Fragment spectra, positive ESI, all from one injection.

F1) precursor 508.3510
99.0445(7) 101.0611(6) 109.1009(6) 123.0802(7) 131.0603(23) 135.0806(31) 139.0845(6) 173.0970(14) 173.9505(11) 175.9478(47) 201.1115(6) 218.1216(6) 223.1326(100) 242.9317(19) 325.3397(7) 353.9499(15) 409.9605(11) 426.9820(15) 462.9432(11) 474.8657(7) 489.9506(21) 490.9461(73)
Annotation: By mass alone: 131.0603 C8H7N2+, 109.1009 C8H13+, 99.0445 C5H7O2+. No formula scored well. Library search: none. Observed at 11.0 min.

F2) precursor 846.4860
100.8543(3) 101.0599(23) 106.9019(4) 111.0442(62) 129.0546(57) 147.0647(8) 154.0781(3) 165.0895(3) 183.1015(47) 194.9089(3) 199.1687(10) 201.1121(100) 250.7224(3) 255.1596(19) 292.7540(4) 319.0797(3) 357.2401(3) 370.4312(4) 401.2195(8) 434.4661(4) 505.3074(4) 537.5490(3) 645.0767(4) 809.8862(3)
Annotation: Ion formula probably C42H72NO16+. Observed at 11.0 min.

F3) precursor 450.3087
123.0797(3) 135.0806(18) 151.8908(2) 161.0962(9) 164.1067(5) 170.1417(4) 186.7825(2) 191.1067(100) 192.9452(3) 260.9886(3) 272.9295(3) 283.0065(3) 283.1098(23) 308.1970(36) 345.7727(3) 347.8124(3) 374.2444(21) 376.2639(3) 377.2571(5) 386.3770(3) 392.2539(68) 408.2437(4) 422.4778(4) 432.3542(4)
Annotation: No formula scored well. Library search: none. Observed at 11.1 min.

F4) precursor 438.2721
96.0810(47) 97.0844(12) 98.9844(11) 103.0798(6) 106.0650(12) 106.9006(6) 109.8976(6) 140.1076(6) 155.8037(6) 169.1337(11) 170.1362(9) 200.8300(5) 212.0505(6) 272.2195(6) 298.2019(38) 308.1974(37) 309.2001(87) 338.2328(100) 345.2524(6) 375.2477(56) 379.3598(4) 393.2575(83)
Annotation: By mass alone: 140.1076 C8H14NO+, 106.0650 C7H8N+, 96.0810 C6H10N+. No formula scored well. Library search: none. Observed at 11.2 min.

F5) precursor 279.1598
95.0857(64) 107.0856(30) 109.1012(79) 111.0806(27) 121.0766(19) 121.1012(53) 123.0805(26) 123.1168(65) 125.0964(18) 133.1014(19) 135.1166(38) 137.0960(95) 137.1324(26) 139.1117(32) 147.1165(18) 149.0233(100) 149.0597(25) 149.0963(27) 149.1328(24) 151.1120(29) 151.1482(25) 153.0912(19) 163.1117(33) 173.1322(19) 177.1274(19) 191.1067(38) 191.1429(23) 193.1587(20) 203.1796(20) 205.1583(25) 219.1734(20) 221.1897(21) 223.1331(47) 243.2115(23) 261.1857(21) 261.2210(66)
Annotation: Mass differences fit C2H2O3 to 205.1583, C3H2O3 to 193.1587, C5H8O4 to 147.1165, C6H10O4 to 133.1014. Likely formula C16H22O4 ([M+H]+, ion C16H23O4+). Class: Benzene and substituted derivatives. Observed at 11.5 min.
Chance of each structure for C16H22O4 [M+H]+: Dibutyl phthalate, CCCCOC(=O)c1ccccc1C(=O)OCCCC (26%); MEHP, CCCCC(CC)COC(=O)c1ccccc1C(=O)O (9%); Diisobutyl phthalate, CC(C)COC(=O)c1ccccc1C(=O)OCC(C)C (8%); Octyl hydrogen phthalate, CCCCCCCCOC(=O)c1ccccc1C(=O)O (4%); other (53%)

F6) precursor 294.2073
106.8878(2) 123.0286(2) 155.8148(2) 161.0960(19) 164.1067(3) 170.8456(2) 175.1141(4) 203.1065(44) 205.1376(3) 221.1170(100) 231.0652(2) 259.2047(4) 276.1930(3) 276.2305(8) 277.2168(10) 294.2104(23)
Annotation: Ion formula probably C17H28NO3+. This scan alone may not settle the call. Observed at 11.5 min.

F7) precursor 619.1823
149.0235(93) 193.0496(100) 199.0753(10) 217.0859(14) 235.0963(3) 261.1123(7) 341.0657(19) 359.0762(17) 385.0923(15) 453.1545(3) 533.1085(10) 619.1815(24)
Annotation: Ion formula probably C33H31O12+. This ion alone may not settle the call. Observed at 11.7 min.

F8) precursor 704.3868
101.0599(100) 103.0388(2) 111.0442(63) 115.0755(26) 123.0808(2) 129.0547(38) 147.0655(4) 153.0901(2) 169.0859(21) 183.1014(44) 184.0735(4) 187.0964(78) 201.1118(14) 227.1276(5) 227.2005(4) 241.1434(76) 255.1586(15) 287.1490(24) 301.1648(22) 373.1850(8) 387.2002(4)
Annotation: Ranked ion formulas (unconfirmed): C34H58NO14+ 0.35. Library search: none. Observed at 11.9 min.

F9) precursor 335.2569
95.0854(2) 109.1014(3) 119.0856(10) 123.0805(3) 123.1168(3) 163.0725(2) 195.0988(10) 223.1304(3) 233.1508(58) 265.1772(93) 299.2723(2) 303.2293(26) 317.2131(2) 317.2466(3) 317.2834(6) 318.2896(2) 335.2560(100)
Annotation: Mass differences fit CH4O to 303.2293. By mass alone: 119.0856 C9H11+. Ranked ion formulas (unconfirmed): C19H36NaO3+ 0.15. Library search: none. Observed at 12.0 min.

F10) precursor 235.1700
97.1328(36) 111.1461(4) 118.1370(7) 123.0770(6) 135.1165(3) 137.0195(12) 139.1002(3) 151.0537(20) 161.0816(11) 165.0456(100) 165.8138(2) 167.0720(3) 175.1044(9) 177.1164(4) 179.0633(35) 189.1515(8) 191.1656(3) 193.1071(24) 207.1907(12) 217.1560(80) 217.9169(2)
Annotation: Composition C15H23O2+; not identified further. This scan alone may not settle the call. Some main peaks are unassigned, so the spectrum may be mixed. Observed at 12.0 min.

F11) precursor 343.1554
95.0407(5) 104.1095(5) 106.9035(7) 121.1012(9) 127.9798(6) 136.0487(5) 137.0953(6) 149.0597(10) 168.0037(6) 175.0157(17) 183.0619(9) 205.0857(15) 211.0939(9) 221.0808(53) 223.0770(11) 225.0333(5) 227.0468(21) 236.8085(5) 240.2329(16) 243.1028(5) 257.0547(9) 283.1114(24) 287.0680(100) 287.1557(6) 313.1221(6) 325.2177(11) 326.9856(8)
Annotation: Probably not a sample metabolite as such: calcium adduct ion, CaC14H27N2O5+. Observed at 12.0 min.

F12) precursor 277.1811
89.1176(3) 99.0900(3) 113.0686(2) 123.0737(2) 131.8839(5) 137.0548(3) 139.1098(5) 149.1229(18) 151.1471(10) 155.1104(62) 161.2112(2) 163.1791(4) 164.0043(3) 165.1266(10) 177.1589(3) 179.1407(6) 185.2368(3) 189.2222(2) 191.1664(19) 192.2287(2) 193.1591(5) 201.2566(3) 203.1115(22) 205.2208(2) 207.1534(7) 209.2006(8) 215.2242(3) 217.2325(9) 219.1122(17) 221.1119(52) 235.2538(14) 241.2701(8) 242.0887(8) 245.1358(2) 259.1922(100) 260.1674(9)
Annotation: Composition C17H25O3+; not identified further. This scan alone may not settle the call. Some main peaks are unassigned, so the spectrum may be mixed. Observed at 12.1 min.

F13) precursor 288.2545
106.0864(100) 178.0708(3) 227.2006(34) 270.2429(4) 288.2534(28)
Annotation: [M+H]+ of C16H33NO3; probably Lauryl diethanolamide, CCCCCCCCCCCC(=O)N(CCO)CCO or a near isomer. Observed at 12.1 min.
Chance of each structure for C16H33NO3 [M+H]+: Lauryl diethanolamide, CCCCCCCCCCCC(=O)N(CCO)CCO (43%); other (57%)

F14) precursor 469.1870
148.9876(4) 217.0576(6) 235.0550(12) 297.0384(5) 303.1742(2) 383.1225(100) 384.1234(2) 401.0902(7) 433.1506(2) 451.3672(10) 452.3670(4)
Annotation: Ion formula probably C26H29O8+. This ion alone may not settle the call. Some main peaks are unassigned, so the spectrum may be mixed. Observed at 12.2 min.

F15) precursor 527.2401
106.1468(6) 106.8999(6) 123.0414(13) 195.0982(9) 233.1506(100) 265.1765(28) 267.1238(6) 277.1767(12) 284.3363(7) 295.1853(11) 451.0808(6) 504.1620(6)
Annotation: Ion formula probably C28H35N2O8+. This ion alone may not settle the call. Observed at 12.2 min.

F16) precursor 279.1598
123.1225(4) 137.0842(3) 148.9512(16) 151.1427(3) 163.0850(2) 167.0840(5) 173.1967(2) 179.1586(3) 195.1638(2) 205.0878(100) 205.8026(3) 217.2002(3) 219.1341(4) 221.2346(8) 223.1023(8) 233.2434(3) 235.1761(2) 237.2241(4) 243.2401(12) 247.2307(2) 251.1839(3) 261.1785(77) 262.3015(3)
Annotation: Ion formula probably C16H23O4+. Some main peaks are unassigned, so the spectrum may be mixed. Observed at 12.5 min.

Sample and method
Organism: Homo sapiens
Instrument: LTQ Orbitrap Velos
Preparation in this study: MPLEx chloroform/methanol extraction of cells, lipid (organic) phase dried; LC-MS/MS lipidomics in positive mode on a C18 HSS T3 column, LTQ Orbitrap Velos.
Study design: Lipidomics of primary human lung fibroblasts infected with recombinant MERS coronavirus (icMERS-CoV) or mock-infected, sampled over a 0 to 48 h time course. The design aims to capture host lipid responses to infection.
Treatment: icMERS-CoV infection
Method: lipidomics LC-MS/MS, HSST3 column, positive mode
Time: 0 h
Material: primary lung fibroblasts
Dataset: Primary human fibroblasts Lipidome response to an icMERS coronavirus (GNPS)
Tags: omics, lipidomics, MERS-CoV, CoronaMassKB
